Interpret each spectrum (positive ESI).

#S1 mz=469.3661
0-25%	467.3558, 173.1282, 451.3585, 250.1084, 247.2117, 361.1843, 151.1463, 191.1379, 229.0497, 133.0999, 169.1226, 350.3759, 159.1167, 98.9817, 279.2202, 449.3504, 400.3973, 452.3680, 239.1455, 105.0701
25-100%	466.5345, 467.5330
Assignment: Best ion formula, uncertain: C31H49O3+. Some main peaks are unassigned, so the spectrum may be mixed. tR 507 s.

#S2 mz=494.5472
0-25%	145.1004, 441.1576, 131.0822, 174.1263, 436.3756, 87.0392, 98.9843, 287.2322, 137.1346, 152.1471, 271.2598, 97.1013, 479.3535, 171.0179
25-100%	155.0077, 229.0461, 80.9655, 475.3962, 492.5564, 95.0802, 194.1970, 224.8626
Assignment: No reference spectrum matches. No formula scored well. By mass alone: 145.1004 C11H13+, 97.1013 C7H13+. tR 512 s.

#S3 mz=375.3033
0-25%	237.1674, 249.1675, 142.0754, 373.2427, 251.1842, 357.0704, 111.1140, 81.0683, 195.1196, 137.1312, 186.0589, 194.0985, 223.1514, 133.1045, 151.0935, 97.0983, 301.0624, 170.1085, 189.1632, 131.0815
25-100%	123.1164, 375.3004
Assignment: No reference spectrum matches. Tentative formulas, best first: C28H39+ 0.12. By mass alone: 123.1164 C9H15+. tR 517 s.

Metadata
Organism or sample type: Homo sapiens
Mass spectrometer: maXis
Study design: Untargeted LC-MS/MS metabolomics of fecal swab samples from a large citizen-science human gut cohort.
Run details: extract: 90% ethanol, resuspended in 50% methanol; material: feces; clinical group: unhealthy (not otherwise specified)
Project: AmericanGut3K dataset
Tags: Fecal
